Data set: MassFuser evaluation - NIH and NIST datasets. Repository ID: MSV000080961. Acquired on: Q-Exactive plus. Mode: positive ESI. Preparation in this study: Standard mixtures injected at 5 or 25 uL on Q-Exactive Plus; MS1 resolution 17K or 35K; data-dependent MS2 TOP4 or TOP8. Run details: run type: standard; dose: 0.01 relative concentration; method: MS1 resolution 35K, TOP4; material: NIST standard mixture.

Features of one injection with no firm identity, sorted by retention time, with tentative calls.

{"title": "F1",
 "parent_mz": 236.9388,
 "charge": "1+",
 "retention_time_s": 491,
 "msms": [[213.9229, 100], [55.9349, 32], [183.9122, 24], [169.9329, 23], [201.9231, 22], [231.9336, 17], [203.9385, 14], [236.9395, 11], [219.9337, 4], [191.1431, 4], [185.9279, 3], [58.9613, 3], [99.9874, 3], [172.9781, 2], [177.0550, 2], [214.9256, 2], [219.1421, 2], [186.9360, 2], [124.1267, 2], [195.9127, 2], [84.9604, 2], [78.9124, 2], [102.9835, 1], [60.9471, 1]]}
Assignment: Reads as inorganic or metal-containing ion. Estimated probability 0.80.

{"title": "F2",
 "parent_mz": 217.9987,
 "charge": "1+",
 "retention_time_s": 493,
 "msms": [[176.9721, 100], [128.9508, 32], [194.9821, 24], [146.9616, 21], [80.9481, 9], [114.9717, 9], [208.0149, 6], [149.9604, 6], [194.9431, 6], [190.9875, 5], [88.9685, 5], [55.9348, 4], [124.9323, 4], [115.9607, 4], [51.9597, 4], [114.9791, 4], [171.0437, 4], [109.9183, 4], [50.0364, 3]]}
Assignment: Reads as inorganic or metal-containing ion. Estimated probability 0.80.

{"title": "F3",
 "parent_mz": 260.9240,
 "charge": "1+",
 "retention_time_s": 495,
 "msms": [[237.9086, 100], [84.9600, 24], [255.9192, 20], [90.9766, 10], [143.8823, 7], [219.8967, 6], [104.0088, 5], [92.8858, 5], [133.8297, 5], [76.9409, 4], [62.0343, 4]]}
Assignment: Reads as inorganic or metal-containing ion. Estimated probability 0.80.

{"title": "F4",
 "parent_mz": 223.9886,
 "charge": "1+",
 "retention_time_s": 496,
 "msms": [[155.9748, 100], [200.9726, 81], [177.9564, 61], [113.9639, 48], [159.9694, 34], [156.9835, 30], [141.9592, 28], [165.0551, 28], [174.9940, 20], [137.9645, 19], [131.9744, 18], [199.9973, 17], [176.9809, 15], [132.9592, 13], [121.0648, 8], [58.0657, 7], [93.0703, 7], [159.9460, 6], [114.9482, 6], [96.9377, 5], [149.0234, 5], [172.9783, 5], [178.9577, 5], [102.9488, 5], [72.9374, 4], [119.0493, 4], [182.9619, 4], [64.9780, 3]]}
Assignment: Reads as inorganic or metal-containing ion. Estimated probability 0.80.

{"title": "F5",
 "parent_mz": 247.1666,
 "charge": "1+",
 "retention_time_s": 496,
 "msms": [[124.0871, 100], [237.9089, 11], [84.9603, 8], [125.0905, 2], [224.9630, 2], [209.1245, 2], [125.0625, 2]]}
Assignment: Tentative composition C12H19N6+. Estimated probability 0.57.
Annotated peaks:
- 124.0871 C6H10N3+ (loss of C6H9N3)

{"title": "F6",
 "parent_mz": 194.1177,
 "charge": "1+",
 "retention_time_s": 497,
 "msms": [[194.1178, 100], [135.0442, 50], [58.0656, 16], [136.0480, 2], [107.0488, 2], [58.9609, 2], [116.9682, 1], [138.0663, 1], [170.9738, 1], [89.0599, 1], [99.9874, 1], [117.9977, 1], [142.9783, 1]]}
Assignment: Tentatively (4-carboxyphenyl)methyl-trimethylazanium, C[N+](C)(C)Cc1ccc(C(=O)O)cc1 (C11H16NO2, [M]+). Estimated probability 0.57.
Structure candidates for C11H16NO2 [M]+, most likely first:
- (4-carboxyphenyl)methyl-trimethylazanium, C[N+](C)(C)Cc1ccc(C(=O)O)cc1 (57%)
- (3-carboxyphenyl)methyl-trimethylazanium, C[N+](C)(C)Cc1cccc(C(=O)O)c1 (6%)
- something else (37%)
Annotated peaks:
- 194.1178 C11H16NO2+ precursor
- 135.0442 C8H7O2+ (loss of C3H9N)
- 107.0488 C7H7O+ (loss of C4H9NO)
- 58.0656 C3H8N+ (loss of C8H8O2)

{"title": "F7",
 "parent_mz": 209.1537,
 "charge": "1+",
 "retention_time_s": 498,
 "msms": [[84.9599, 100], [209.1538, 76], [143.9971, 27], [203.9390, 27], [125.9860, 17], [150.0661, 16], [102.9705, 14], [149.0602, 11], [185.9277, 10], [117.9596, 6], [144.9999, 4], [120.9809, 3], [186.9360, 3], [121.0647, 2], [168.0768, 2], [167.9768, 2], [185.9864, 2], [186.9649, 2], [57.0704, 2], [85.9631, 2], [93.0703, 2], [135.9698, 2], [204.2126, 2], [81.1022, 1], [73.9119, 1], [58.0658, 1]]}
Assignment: Tentative composition C13H21O2+. This spectrum alone may not be enough to confirm it. Much of the strong signal is not assigned to this ion.

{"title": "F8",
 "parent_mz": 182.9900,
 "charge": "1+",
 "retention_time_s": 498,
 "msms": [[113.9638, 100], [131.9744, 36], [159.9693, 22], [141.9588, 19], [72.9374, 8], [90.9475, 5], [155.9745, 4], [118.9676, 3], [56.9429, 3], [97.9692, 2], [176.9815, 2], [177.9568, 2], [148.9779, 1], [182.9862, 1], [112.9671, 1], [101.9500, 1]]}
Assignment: Reads as inorganic or metal-containing ion. Estimated probability 0.80.

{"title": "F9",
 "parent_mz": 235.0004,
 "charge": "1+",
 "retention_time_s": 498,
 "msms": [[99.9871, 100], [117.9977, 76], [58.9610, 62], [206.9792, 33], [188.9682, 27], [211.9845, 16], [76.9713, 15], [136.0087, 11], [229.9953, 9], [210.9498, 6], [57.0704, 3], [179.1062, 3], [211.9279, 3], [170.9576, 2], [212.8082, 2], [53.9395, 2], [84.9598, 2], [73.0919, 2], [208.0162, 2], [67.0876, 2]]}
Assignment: Reads as inorganic or metal-containing ion. Estimated probability 0.80.

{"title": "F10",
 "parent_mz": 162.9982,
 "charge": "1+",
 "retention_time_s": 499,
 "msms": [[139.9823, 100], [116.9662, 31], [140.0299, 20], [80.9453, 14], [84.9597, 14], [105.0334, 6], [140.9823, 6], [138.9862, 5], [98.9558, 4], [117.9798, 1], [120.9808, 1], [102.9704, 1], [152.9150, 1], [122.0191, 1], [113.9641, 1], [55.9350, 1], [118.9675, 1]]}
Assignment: Reads as inorganic or metal-containing ion. Estimated probability 0.80.

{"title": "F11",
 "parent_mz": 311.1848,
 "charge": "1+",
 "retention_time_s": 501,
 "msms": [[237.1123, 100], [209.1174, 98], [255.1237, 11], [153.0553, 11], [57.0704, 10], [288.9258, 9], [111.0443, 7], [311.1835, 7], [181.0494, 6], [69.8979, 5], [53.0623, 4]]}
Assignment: Likely formula C17H26O5 ([M+H]+, ion C17H27O5+). Estimated probability 0.82.
Annotated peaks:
- 311.1835 C17H27O5+ precursor
- 255.1237 C13H19O5+ (loss of C4H8)
- 237.1123 C13H17O4+ (loss of C4H10O)
- 209.1174 C12H17O3+ (loss of C5H10O2)
- 181.0494 C9H9O4+ (loss of C8H18O)
- 153.0553 C8H9O3+ (loss of C9H18O2)
- 111.0443 C6H7O2+
- 57.0704 C4H9+

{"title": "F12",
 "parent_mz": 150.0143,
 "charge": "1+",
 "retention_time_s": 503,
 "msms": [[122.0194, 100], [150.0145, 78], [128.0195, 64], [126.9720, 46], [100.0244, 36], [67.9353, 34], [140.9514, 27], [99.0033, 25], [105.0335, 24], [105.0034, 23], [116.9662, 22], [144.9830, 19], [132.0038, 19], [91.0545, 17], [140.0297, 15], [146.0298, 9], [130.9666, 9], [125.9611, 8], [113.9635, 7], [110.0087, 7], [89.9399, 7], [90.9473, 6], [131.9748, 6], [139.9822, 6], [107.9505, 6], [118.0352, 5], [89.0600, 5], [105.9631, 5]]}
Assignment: Losses from the precursor: H2O to 132.0038, CO to 122.0194.

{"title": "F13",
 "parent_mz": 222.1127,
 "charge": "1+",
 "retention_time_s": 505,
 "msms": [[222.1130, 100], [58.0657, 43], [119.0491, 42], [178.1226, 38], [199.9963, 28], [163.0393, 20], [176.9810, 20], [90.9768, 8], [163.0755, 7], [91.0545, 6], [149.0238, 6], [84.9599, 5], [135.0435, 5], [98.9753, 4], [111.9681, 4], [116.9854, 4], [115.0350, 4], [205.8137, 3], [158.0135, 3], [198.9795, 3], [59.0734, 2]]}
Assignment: Tentative composition C12H16NO3+. Estimated probability 0.77.
Annotated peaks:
- 222.1130 C12H16NO3+ precursor
- 178.1226 C11H16NO+ (loss of CO2)
- 163.0755 C10H11O2+ (loss of C2H5NO)
- 163.0393 C9H7O3+ (loss of C3H9N)
- 149.0238 C8H5O3+ (loss of C4H11N)
- 135.0435 C8H7O2+ (loss of C4H9NO)
- 119.0491 C8H7O+ (loss of C4H9NO2)
- 91.0545 C7H7+ (loss of C5H9NO3)
- 58.0657 C3H8N+ (loss of C9H8O3)

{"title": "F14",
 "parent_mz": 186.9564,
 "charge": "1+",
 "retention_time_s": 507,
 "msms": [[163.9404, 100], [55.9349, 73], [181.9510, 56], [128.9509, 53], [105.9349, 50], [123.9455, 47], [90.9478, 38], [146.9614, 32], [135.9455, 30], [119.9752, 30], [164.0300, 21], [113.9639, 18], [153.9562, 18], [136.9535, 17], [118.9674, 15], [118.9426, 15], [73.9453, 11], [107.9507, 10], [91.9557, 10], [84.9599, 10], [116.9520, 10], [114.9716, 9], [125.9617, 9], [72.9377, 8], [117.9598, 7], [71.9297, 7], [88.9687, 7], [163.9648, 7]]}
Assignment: Reads as inorganic or metal-containing ion. Estimated probability 0.80.

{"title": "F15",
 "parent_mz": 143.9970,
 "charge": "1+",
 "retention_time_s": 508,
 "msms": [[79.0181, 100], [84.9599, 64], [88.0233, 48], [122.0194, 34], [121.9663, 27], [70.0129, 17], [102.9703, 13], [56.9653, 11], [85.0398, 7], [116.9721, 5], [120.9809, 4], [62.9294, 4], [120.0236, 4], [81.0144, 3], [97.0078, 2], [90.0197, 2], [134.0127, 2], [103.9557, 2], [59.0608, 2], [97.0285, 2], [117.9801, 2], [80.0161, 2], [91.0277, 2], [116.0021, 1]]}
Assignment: Unassigned.

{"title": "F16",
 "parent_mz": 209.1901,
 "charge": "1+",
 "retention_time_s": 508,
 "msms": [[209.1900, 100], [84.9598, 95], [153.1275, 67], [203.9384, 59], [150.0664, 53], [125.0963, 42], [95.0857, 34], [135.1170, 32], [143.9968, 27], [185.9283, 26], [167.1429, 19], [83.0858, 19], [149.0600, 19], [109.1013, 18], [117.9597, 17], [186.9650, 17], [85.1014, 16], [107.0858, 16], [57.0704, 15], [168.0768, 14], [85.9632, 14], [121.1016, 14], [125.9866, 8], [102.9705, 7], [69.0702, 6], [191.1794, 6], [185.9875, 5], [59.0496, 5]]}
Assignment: Likely formula C14H24O ([M+H]+, ion C14H25O+).

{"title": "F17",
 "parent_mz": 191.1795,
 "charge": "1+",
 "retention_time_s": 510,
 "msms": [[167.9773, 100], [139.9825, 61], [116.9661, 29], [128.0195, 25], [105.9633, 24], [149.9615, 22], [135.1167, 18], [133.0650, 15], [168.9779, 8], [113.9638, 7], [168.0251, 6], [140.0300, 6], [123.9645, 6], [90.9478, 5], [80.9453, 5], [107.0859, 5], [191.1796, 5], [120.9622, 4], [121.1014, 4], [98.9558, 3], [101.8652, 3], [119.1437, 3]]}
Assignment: Ion formula C14H23+; adduct and structure open. This scan alone may not settle the call. Much of the strong signal is not assigned to this ion.

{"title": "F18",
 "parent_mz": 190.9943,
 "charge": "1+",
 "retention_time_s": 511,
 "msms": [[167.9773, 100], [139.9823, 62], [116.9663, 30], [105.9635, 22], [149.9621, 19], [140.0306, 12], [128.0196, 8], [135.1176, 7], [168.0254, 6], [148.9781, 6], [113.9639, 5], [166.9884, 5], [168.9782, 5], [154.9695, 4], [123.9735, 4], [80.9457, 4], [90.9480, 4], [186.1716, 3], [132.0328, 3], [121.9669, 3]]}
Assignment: Reads as inorganic or metal-containing ion. Estimated probability 0.80.

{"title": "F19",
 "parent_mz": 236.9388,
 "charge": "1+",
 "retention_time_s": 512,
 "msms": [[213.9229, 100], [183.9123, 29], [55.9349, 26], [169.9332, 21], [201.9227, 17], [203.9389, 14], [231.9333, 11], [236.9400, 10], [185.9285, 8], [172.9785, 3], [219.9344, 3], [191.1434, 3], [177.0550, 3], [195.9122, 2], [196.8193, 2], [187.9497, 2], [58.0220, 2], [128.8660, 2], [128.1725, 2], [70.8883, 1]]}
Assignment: Reads as inorganic or metal-containing ion. Estimated probability 0.80.
